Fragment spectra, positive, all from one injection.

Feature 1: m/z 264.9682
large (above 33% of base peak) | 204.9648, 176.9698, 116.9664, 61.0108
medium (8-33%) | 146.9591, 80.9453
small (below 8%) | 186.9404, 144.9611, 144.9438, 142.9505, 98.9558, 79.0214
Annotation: Likely inorganic or metal-containing ion. (p = 0.80). Retention time: 128 s.

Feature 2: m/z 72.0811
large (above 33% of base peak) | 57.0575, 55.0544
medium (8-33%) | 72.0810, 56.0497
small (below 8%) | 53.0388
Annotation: Ion C4H10N+, likely [M+H]+ of C4H9N; structure open. (p = 0.85). Retention time: 128 s.
Peak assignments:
72.0810 C4H10N+ precursor
56.0497 C3H6N+
55.0544 C4H7+

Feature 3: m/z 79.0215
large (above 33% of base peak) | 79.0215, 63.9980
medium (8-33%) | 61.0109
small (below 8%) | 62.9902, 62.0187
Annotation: Dimethyl sulfoxide, C[S+](C)[O-]; C2H6OS, [M+H]+. No standard was run. (p = 0.90). Retention time: 129 s.
Peak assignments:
79.0215 C2H7OS+ precursor
62.9902 CH3OS+
61.0109 C2H5S+
Chance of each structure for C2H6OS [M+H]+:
Dimethyl sulfoxide, C[S+](C)[O-] 90%
none of these 10%

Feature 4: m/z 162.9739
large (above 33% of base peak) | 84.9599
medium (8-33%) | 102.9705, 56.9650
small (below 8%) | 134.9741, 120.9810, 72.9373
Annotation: Likely inorganic or metal-containing ion. (p = 0.80). Retention time: 129 s.

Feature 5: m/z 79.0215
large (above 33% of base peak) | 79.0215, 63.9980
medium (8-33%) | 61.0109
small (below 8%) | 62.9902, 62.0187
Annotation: Dimethyl sulfoxide, C[S+](C)[O-]; C2H6OS, [M+H]+. No standard was run. (p = 0.90). Retention time: 132 s.
Peak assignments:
79.0215 C2H7OS+ precursor
62.9902 CH3OS+
61.0109 C2H5S+
Chance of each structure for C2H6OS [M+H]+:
Dimethyl sulfoxide, C[S+](C)[O-] 90%
none of these 10%

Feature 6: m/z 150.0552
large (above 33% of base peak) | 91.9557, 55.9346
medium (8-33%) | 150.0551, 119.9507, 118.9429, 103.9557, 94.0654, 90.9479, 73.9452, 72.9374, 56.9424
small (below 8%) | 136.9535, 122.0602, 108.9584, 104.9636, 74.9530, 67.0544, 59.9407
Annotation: Likely inorganic or metal-containing ion. (p = 0.80). Retention time: 133 s.

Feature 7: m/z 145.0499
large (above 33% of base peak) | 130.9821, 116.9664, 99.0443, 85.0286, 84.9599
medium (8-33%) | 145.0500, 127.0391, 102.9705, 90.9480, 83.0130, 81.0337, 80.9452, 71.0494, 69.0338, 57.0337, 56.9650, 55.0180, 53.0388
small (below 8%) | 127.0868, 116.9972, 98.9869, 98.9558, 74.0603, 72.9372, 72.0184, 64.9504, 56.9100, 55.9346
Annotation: Ion formula C6H9O4+; adduct and structure open. (p = 1.00). Retention time: 134 s.
Peak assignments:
145.0500 C6H9O4+ precursor
127.0391 C6H7O3+
99.0443 C5H7O2+
85.0286 C4H5O2+
83.0130 C4H3O2+
81.0337 C5H5O+
71.0494 C4H7O+
69.0338 C4H5O+
57.0337 C3H5O+
55.0180 C3H3O+
53.0388 C4H5+

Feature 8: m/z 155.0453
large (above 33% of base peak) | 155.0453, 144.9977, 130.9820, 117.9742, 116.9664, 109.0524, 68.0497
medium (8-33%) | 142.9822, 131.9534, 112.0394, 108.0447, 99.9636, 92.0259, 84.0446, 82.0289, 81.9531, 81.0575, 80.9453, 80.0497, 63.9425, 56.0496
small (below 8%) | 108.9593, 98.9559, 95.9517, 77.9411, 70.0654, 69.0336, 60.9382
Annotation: Ion formula probably C6H7N2O3+. Some main peaks are unassigned, so the spectrum may be mixed. Retention time: 134 s.

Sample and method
Organism: Mus musculus
Acquired on: Orbitrap ID-X
Preparation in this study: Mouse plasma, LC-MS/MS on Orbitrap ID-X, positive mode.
Sample metadata: treatment: untreated control; method: positive mode, Orbitrap ID-X; material: plasma
Title: Snake Metabolomics bothrops Daboia
Tags: Snake Metabolomics
